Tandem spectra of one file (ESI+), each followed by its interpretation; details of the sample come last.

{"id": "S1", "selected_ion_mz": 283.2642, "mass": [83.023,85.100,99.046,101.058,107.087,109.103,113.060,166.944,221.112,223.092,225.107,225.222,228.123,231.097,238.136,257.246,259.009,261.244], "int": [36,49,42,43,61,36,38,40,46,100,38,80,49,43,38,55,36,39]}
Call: Ion formula probably C18H35O2+. This scan alone may not settle the call. Observed at 1.8 min.

{"id": "S2", "selected_ion_mz": 199.0956, "mass": [84.088,135.079,137.093,139.074,141.091,155.105,182.091,195.995,199.098], "int": [29,31,29,14,23,24,16,14,100], "annotation": ["","C9H11O+","","C8H11O2+","C8H13O2+","C9H15O2+","","","precursor"]}
Call: Ion formula probably C10H15O4+. Estimated probability 0.73. Observed at 1.9 min.
Ranked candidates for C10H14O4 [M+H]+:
  0.16 CC1C(C)C2OC1C1OC(=O)OC21C
  0.05 O=C1CCC(=O)C2CC(O)C(O)CC12
  0.79 something else

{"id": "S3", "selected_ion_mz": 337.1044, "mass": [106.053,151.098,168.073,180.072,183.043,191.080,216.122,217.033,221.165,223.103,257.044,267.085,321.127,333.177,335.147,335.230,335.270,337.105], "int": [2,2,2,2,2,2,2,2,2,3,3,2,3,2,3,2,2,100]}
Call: Ion formula probably C15H22NaO5S+. This ion alone may not settle the call. Observed at 1.9 min.

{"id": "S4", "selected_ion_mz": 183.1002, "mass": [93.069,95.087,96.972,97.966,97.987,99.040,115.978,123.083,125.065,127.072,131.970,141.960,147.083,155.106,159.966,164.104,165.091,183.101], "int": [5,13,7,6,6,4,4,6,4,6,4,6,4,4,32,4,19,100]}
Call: Ion formula C10H15O3+; adduct and structure open. This scan alone may not settle the call. Observed at 2.0 min.

{"id": "S5", "selected_ion_mz": 218.1383, "mass": [95.084,99.045,139.082,141.087,173.105,183.103,185.115,218.138], "int": [24,63,27,30,29,100,44,22], "annotation": ["","C5H7O2+","","","","C10H15O3+","","precursor"]}
Call: Ion formula probably C10H20NO4+. Estimated probability 0.75. Observed at 2.0 min.

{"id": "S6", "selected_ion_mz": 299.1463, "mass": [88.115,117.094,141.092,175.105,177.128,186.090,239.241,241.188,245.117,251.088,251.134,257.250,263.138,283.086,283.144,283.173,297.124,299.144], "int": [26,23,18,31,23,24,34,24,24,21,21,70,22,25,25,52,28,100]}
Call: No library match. No formula scored well. Small ions: 141.092 C8H13O2+. Observed at 2.0 min.

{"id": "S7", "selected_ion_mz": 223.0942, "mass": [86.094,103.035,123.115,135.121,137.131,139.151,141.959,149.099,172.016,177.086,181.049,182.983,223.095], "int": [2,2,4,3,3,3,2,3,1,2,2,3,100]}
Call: Ion formula probably C12H15O4+. This scan alone may not settle the call. Observed at 2.0 min.

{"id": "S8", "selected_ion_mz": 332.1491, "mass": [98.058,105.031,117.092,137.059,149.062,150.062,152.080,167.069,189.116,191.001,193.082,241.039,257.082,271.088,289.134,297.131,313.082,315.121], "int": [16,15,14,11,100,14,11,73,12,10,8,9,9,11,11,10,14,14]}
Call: Ion formula C18H22NO5+; adduct and structure open. Much of the strong signal is not assigned to this ion. Observed at 2.0 min.

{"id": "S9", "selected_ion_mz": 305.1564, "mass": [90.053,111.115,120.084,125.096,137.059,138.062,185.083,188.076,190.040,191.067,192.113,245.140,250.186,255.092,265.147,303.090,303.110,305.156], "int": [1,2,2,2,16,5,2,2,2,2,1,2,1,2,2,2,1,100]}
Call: Ion formula C12H26NaO7+; adduct and structure open. This ion alone may not settle the call. Observed at 2.1 min.

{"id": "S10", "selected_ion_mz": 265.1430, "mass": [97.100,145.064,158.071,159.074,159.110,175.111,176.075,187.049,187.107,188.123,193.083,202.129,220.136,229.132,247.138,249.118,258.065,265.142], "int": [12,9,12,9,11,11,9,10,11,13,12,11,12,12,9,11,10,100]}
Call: Ion C15H21O4+, likely [M+H]+ of C15H20O4; structure open. Observed at 2.1 min.

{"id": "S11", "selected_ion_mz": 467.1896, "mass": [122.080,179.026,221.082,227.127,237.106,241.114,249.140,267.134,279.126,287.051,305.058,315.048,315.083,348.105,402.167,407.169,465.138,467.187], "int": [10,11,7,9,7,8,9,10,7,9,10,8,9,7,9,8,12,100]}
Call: Ion formula probably C21H32NaO10+. This ion alone may not settle the call. Observed at 2.1 min.

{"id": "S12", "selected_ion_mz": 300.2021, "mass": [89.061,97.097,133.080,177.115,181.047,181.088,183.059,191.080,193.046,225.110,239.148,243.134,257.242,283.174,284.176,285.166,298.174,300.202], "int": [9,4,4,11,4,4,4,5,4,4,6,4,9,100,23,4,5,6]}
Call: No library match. No formula scored well. Small ions: 89.061 C4H9O2+. Observed at 2.1 min.

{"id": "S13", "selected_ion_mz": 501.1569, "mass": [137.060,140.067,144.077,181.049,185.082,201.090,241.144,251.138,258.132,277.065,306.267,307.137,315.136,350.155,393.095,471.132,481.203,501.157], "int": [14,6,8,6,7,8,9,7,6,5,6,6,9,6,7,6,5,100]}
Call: Ion formula probably C20H30NaO13+. This scan alone may not settle the call. Observed at 2.1 min.

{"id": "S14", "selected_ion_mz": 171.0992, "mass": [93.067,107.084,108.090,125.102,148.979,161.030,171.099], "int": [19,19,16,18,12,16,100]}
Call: Ion C7H16NaO3+, likely [M+Na]+ of C7H16O3; structure open. This scan alone may not settle the call. Estimated probability 0.84. Observed at 2.1 min.
Ranked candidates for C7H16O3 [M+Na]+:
  0.30 1-ethoxy-2-(2-methoxyethoxy)ethane, CCOCCOCCOC
  0.04 2-(2-propoxyethoxy)ethanol, CCCOCCOCCO
  0.66 something else

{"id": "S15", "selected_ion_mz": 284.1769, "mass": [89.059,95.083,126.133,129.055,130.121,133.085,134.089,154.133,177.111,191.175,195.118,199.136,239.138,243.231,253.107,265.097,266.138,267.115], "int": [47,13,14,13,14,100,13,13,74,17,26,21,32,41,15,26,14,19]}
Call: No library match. No formula scored well. Observed at 2.1 min.

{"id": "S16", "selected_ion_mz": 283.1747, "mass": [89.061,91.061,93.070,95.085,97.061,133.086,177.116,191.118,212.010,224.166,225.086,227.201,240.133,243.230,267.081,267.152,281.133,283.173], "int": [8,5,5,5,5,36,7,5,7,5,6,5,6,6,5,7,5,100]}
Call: Ion formula C12H27O7+; adduct and structure open. This scan alone may not settle the call. Observed at 2.1 min.

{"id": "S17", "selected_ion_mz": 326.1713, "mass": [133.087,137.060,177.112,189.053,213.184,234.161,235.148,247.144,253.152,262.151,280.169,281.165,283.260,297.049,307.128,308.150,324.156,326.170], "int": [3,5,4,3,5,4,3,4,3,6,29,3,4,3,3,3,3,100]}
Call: Ion formula probably C15H24N3O5+. This scan alone may not settle the call. Observed at 2.1 min.

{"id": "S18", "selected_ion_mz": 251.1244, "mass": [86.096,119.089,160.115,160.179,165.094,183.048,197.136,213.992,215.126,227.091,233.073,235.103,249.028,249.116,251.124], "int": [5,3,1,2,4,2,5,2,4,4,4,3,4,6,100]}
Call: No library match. No formula scored well. Small ions: 86.096 C5H12N+. Observed at 2.2 min.

{"id": "S19", "selected_ion_mz": 314.1812, "mass": [115.958,131.093,149.060,159.072,167.071,175.111,189.093,209.075,211.072,222.077,225.081,239.061,245.111,251.147,253.143,268.262,269.157,297.155], "int": [13,16,100,15,13,17,16,15,13,14,12,15,11,12,12,12,19,28], "annotation": ["","","C9H9O2+","","C9H11O3+","","","","","","","","","C11H23O6+","","","C11H25O7+","C12H25O8+"]}
Call: Ion C12H28NO8+, likely [M+NH4]+ of C12H24O8; structure open. This scan alone may not settle the call. Estimated probability 0.88. Observed at 2.2 min.

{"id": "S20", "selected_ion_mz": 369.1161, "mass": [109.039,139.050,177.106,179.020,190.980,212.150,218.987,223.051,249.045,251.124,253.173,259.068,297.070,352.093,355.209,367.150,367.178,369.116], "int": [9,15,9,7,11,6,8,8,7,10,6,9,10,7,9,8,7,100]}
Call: Ion formula probably C15H22NaO9+. This ion alone may not settle the call. Observed at 2.2 min.

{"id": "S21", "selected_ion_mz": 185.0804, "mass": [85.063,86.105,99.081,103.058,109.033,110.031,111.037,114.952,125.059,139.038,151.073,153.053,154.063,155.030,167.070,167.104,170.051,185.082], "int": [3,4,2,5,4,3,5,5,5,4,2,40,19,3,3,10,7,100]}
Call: Ion formula C9H13O4+; adduct and structure open. May be an in-source fragment. Observed at 2.2 min.

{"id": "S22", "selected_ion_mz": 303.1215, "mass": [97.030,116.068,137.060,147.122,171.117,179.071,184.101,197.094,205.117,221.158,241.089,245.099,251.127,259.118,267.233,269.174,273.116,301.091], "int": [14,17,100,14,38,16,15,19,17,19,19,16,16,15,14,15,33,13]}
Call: Ion formula probably C17H19O5+. Observed at 2.2 min.

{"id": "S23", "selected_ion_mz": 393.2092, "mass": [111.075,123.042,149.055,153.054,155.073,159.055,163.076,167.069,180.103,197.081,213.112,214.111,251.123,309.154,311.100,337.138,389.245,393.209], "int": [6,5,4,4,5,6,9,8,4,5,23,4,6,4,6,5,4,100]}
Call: Ion formula C16H34NaO9+; adduct and structure open. This ion alone may not settle the call. Observed at 2.2 min.

{"id": "S24", "selected_ion_mz": 349.1826, "mass": [97.027,125.058,132.064,145.066,155.063,170.057,185.080,186.084,212.080,213.114,215.040,257.098,293.113,295.088,303.151,311.130,328.890,349.183], "int": [3,1,1,1,2,3,33,13,2,1,1,1,3,1,1,2,1,100], "annotation": ["","","","","","","C9H13O4+","","","","","","","","","","","precursor"]}
Call: [M+Na]+ of C14H30O8; best candidate, uncertain: heptaethylene glycol, OCCOCCOCCOCCOCCOCCOCCO. This ion alone may not settle the call. Estimated probability 0.57. Observed at 2.3 min.

{"id": "S25", "selected_ion_mz": 213.1109, "mass": [95.089,105.069,107.050,143.998,153.054,163.077,167.069,167.929,169.082,173.074,195.098,195.894,195.919,209.172,213.111], "int": [3,15,11,7,8,33,99,4,12,10,20,8,5,12,100], "annotation": ["","C8H9+","C7H7O+","","C8H9O3+","","C9H11O3+","","","","","","","","precursor"]}
Call: [M+H]+ of C11H16O4; best candidate, uncertain: 4-(3-hydroxypropyl)-2,6-dimethoxyphenol, COc1cc(CCCO)cc(OC)c1O. Class: Phenols. Estimated probability 0.55. Observed at 2.3 min.
Ranked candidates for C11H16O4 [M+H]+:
  0.55 4-(3-hydroxypropyl)-2,6-dimethoxyphenol, COc1cc(CCCO)cc(OC)c1O
  0.45 something else

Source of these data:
Species: Homo sapiens
MS platform: maXis
Preparation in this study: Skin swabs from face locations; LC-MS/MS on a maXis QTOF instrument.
Time: day 1, 8 hours after first use
Treatment: Colgate facial cleanser
Material: facial skin swab
Title: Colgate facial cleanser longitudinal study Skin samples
